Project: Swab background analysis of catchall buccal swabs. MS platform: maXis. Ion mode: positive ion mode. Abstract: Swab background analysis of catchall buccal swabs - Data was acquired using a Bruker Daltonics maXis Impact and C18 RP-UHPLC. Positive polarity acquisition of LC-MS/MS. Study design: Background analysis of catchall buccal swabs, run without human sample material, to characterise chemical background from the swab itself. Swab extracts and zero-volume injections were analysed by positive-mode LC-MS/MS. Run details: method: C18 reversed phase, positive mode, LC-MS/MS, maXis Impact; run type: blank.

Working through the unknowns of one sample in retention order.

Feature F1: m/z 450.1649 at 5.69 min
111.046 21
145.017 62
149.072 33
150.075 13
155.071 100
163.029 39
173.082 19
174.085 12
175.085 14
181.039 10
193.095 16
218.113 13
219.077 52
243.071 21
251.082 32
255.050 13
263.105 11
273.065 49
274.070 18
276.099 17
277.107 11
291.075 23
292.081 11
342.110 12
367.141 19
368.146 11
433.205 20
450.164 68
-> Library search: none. Tentative formulas, best first: C24H24N3O6+, score 0.15. Fragments with one fitting formula: 111.046 C6H7O2+.

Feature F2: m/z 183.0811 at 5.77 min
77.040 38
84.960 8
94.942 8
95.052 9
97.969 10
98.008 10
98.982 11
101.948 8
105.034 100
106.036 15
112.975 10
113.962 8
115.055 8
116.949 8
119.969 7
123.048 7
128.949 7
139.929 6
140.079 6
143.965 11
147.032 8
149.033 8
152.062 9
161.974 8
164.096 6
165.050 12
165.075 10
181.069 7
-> Likely formula C13H10O ([M+H]+, ion C13H11O+). Confidence 0.87.
Fragment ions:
- 77.040: C6H5+ (loss of C7H6O)
- 105.034: C7H5O+ (loss of C6H6)
- 115.055: C9H7+ (loss of C4H4O)
Chance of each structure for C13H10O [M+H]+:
- Benzophenone, O=C(c1ccccc1)c1ccccc1 (34%)
- 1-phenylhepta-2,4-diyn-1-one, CCC#CC#CC(=O)c1ccccc1 (3%)
- none of these (63%)

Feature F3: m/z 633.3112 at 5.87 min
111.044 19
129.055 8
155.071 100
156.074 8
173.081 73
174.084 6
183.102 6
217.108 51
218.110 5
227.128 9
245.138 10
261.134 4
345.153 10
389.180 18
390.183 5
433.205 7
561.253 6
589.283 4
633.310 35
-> Best ion formula, uncertain: C30H49O14+. Confidence 0.69.
Fragment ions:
- 111.044: C6H7O2+
- 129.055: C6H9O3+
- 155.071: C8H11O3+
- 173.081: C8H13O4+
- 183.102: C10H15O3+
- 217.108: C10H17O5+
- 227.128: C12H19O4+
- 245.138: C12H21O5+
- 261.134: C12H21O6+
- 345.153: C16H25O8+
- 389.180: C18H29O9+
- 433.205: C20H33O10+
- 561.253: C26H41O13+ (loss of C4H8O)
- 589.283: C28H45O13+ (loss of C2H4O)
- 633.310: C30H49O14+ precursor

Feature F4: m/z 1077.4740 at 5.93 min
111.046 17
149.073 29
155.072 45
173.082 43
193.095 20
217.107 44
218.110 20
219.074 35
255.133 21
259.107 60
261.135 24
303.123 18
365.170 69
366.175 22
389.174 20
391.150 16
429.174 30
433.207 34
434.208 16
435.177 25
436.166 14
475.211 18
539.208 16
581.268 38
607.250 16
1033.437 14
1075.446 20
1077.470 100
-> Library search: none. No confident formula. Fragments with one fitting formula: 111.046 C6H7O2+.

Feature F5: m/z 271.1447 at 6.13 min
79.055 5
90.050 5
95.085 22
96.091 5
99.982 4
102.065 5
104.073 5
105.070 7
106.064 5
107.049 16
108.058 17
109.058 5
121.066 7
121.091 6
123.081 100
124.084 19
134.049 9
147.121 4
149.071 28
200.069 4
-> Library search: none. Tentative formulas, best first: C16H19N2O2+, score 0.70. The first would be C16H18N2O2 as [M+H]+. Assuming C16H19N2O2+: main product ions: 200.069 C12H10NO2+, 149.071 C8H9N2O+, 123.081 C8H11O+, 121.066 C8H9O+, 107.049 C7H7O+, 106.064 C7H8N+, 105.070 C8H9+, 95.085 C7H11+, 79.055 C6H7+.

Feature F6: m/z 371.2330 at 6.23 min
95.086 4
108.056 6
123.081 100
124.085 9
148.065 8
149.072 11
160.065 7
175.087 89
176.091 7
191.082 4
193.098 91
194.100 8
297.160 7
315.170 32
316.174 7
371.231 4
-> Likely formula C22H30N2O3 ([M+H]+, ion C22H31N2O3+). Confidence 0.89.
Fragment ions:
- 95.086: C7H11+
- 123.081: C8H11O+
- 149.072: C8H9N2O+
- 175.087: C10H11N2O+ (loss of C12H20O2)
- 191.082: C10H11N2O2+ (loss of C12H20O)
- 193.098: C10H13N2O2+ (loss of C12H18O)
- 297.160: C18H21N2O2+ (loss of C4H10O)
- 315.170: C18H23N2O3+ (loss of C4H8)
- 371.231: C22H31N2O3+ precursor

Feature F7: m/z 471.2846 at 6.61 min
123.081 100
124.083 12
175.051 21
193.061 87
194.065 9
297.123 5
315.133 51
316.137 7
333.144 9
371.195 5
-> Best ion formula, uncertain: C27H39N2O5+. Confidence 0.52.
Fragment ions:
- 123.081: C8H11O+
- 175.051: C9H7N2O2+
- 193.061: C9H9N2O3+
- 297.123: C17H17N2O3+ (loss of C10H22O2)
- 315.133: C17H19N2O4+ (loss of C10H20O)
- 333.144: C17H21N2O5+ (loss of C10H18)
- 371.195: C21H27N2O4+ (loss of C6H12O)

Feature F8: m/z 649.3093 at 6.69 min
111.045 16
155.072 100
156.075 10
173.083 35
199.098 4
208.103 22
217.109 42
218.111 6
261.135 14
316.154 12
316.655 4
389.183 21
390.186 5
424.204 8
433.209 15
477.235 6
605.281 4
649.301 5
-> Best ion formula, uncertain: C30H49O15+. Confidence 0.66.
Fragment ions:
- 111.045: C6H7O2+
- 155.072: C8H11O3+
- 173.083: C8H13O4+
- 199.098: C10H15O4+
- 217.109: C10H17O5+
- 261.135: C12H21O6+
- 389.183: C18H29O9+
- 433.209: C20H33O10+
- 477.235: C22H37O11+ (loss of C8H12O4)
- 605.281: C28H45O14+ (loss of C2H4O)
- 649.301: C30H49O15+ precursor
Chance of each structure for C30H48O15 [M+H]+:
- O=C1CCCCC(=O)OCCOCCOC(=O)CCCCC(=O)OCCOCCOC(=O)CCCCC(=O)OCCOCCO1 (in silico) (22%)
- none of these (78%)

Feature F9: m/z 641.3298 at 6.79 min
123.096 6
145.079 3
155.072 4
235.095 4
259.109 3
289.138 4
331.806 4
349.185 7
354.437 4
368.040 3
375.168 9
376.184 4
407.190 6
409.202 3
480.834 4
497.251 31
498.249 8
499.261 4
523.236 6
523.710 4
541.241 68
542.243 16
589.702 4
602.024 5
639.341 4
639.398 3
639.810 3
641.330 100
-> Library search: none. No confident formula.

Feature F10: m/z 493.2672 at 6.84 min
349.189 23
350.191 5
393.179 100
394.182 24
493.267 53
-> Likely formula C27H38N2O5 ([M+Na]+, ion C27H38N2NaO5+). Another ion of the same compound would help confirm this. Confidence 0.83.

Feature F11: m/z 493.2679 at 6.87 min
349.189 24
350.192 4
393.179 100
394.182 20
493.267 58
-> Likely formula C27H38N2O5 ([M+Na]+, ion C27H38N2NaO5+). Another ion of the same compound would help confirm this. Confidence 0.83.

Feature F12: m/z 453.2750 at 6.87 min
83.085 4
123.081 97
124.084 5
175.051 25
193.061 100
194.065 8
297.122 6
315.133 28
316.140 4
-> Best ion formula, uncertain: C27H37N2O4+. Confidence 0.52.
Fragment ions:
- 83.085: C6H11+
- 123.081: C8H11O+
- 175.051: C9H7N2O2+
- 193.061: C9H9N2O3+
- 297.122: C17H17N2O3+ (loss of C10H20O)
- 315.133: C17H19N2O4+ (loss of C10H18)

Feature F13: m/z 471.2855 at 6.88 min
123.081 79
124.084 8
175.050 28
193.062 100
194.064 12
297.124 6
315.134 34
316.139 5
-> Best ion formula, uncertain: C27H39N2O5+. Confidence 0.52.
Fragment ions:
- 123.081: C8H11O+
- 175.050: C9H7N2O2+
- 193.062: C9H9N2O3+
- 297.124: C17H17N2O3+ (loss of C10H22O2)
- 315.134: C17H19N2O4+ (loss of C10H20O)

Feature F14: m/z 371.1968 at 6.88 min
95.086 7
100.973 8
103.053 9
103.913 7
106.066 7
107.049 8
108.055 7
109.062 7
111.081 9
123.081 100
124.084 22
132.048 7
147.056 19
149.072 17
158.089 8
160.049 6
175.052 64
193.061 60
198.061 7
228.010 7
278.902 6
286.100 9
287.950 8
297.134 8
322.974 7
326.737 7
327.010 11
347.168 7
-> Likely formula C21H26N2O4 ([M+H]+, ion C21H27N2O4+). A better scan would help confirm this. Confidence 0.86.
Fragment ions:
- 95.086: C7H11+
- 103.053: C8H7+
- 106.066: C7H8N+
- 107.049: C7H7O+
- 109.062: C2H9N2O3+
- 111.081: C7H11O+
- 123.081: C8H11O+
- 147.056: C8H7N2O+
- 149.072: C8H9N2O+
- 175.052: C9H7N2O2+ (loss of C12H20O2)
- 193.061: C9H9N2O3+ (loss of C12H18O)

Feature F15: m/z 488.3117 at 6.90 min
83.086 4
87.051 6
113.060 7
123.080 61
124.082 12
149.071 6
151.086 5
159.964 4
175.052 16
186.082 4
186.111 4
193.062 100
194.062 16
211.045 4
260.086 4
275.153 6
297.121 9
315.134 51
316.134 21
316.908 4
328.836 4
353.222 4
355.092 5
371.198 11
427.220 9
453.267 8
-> Likely formula C27H38N2O5 ([M+NH4]+, ion C27H42N3O5+). Confidence 0.84.
Fragment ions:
- 83.086: C6H11+
- 113.060: C6H9O2+
- 123.080: C8H11O+
- 149.071: C8H9N2O+
- 151.086: C8H11N2O+
- 175.052: C9H7N2O2+
- 186.111: C9H16NO3+
- 193.062: C9H9N2O3+
- 315.134: C17H19N2O4+ (loss of C10H23NO)
- 353.222: C22H29N2O2+ (loss of C5H13NO3)
- 371.198: C21H27N2O4+ (loss of C6H15NO)

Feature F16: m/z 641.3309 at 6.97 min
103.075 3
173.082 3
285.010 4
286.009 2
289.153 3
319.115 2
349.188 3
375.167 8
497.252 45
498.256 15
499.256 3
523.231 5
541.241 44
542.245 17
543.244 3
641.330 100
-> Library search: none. No confident formula.

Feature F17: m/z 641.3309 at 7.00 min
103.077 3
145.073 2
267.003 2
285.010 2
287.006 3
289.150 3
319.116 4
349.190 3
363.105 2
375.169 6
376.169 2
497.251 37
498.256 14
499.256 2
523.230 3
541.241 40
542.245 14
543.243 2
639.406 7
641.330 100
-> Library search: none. No confident formula.

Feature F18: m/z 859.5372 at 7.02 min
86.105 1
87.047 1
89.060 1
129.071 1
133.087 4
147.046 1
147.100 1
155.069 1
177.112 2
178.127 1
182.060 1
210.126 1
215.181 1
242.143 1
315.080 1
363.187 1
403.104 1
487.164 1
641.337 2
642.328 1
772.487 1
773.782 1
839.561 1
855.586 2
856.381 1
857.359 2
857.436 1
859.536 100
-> Likely formula C43H80O15 ([M+Na]+, ion C43H80NaO15+). Another ion of the same compound would help confirm this. Confidence 0.74.
Fragment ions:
- 89.060: C4H9O2+
- 129.071: C10H9+
- 133.087: C6H13O3+
- 147.046: C9H7O2+
- 177.112: C8H17O4+
- 215.181: C16H23+
- 859.536: C43H80NaO15+ precursor

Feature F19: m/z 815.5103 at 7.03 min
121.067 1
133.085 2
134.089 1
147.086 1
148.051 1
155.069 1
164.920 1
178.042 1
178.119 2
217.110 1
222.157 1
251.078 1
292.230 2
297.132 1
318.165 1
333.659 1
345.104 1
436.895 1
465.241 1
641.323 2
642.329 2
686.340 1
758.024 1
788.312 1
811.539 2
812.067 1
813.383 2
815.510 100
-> Best ion formula, uncertain: C41H76NaO14+. Another ion of the same compound would help confirm this.
